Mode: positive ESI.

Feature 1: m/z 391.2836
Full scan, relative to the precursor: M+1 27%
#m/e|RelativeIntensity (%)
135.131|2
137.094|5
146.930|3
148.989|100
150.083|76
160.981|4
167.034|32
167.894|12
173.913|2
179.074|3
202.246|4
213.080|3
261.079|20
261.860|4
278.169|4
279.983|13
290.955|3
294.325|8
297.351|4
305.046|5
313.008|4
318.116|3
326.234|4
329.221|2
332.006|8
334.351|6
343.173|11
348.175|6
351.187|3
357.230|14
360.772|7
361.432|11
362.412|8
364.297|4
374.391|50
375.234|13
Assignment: Ion formula probably C24H39O4+. Some main peaks are unassigned, so the spectrum may be mixed. Observed at 69.1 min. Collision energy 35.

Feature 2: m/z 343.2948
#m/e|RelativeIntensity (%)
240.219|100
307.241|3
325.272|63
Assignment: Ion formula probably C19H39N2O3+. The spectrum may be mixed. Observed at 65.0 min. Collision energy 35.

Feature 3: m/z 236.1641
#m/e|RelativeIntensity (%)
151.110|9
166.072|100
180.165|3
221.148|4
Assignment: Ion formula probably C14H22NO2+. Some main peaks are unassigned, so the spectrum may be mixed. Observed at 68.3 min. Collision energy 35.

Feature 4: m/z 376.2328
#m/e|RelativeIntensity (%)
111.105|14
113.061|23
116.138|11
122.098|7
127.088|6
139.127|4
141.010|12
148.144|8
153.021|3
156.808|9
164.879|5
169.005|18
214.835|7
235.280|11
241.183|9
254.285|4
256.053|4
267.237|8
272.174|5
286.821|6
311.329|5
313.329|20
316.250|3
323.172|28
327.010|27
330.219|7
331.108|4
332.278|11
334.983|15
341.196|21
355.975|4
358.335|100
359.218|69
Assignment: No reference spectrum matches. Formula: undetermined. The spectrum may be mixed. Observed at 68.4 min. Collision energy 35.

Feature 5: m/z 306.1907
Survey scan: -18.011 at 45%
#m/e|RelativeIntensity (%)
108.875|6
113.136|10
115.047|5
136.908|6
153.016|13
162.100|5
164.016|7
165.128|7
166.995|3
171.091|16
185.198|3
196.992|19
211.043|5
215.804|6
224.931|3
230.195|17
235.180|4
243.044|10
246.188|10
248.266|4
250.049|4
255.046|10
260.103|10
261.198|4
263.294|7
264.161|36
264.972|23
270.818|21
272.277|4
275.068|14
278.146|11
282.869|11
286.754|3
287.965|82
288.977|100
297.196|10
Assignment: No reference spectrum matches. Formula: undetermined. Observed at 65.4 min. Collision energy 35.

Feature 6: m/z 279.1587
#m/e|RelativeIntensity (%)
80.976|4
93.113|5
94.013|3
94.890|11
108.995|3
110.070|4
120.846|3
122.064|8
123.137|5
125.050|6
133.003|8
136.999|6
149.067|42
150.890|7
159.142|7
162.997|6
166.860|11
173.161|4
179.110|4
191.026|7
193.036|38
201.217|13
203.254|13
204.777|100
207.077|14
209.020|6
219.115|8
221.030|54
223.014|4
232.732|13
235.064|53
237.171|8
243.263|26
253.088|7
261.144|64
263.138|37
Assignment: Ion formula probably C16H23O4+. Some main peaks are unassigned, so the spectrum may be mixed. Observed at 68.6 min. Collision energy 35.

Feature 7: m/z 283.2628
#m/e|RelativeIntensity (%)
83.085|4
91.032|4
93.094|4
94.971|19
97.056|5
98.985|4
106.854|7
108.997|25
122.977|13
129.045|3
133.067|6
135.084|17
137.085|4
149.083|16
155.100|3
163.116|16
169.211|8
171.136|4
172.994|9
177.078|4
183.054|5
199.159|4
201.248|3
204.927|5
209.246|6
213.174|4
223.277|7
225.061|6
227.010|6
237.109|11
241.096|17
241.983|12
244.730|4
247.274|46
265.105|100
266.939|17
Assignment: Ion formula probably C18H35O2+. Some main peaks are unassigned, so the spectrum may be mixed. Observed at 69.4 min. Collision energy 35.

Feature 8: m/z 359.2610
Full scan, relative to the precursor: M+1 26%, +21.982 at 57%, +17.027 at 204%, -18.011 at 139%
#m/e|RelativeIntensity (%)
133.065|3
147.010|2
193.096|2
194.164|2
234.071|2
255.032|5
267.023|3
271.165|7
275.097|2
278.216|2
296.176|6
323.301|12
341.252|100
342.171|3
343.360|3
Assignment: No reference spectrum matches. Candidate ion formulas, none certain: C20H39O3S+ (score 0.23, explains 30%). Observed at 65.4 min. Collision energy 35.

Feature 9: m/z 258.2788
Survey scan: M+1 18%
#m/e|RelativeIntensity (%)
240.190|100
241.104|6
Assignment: Ion formula probably C16H36NO+. A better scan would help confirm this. Some main peaks are unassigned, so the spectrum may be mixed. Observed at 67.2 min. Collision energy 35.

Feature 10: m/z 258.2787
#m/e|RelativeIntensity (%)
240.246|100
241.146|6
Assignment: Ion formula probably C16H36NO+. Observed at 67.1 min. Collision energy 35.

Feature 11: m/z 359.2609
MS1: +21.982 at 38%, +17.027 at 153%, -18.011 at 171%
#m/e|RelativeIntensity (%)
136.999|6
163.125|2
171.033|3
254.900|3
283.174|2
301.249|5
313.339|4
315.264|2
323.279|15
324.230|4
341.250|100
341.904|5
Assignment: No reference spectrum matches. Candidate ion formulas, none certain: C20H39O3S+ (score 0.11, explains 24%). Mass differences fit H2O to 341.250. Observed at 66.8 min. Collision energy 35.

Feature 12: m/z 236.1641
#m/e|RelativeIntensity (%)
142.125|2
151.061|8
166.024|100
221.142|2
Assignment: Ion formula probably C14H22NO2+. Some main peaks are unassigned, so the spectrum may be mixed. Observed at 66.9 min. Collision energy 35.

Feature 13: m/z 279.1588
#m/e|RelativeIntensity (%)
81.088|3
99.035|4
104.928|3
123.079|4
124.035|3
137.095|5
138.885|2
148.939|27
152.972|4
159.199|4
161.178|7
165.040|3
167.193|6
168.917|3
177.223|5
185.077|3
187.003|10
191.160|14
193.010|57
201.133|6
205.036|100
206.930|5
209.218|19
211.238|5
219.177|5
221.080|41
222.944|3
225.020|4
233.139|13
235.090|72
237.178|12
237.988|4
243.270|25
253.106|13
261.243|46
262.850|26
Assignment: Ion formula probably C16H23O4+. Some main peaks are unassigned, so the spectrum may be mixed. Observed at 69.1 min. Collision energy 35.

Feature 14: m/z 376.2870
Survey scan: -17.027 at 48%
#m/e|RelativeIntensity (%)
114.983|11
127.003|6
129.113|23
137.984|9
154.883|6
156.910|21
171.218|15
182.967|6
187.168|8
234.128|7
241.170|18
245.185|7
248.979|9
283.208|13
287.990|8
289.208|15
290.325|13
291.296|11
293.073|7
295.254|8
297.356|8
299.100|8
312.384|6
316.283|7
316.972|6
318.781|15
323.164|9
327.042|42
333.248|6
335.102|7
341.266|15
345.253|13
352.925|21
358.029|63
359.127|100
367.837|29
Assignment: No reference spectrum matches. Formula: undetermined. Observed at 66.2 min. Collision energy 35.

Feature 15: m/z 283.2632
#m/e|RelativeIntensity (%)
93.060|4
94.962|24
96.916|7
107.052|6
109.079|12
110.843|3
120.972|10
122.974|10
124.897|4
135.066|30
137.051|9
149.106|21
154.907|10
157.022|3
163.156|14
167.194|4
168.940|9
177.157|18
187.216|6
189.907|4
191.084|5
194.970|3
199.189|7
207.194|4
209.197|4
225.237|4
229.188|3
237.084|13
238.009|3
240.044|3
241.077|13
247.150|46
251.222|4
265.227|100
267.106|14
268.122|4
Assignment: Ion formula probably C18H35O2+. Some main peaks are unassigned, so the spectrum may be mixed. Observed at 68.9 min. Collision energy 35.

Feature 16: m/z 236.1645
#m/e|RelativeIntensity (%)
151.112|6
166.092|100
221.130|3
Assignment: Ion formula probably C14H22NO2+. A better scan would help confirm this. Some main peaks are unassigned, so the spectrum may be mixed. Observed at 68.2 min. Collision energy 35.

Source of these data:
Instrument: LTQ-FT (Thermo Fisher Scientific)
Sample: blank or medium control
Title: LC-MS analysis of parsley
Accession: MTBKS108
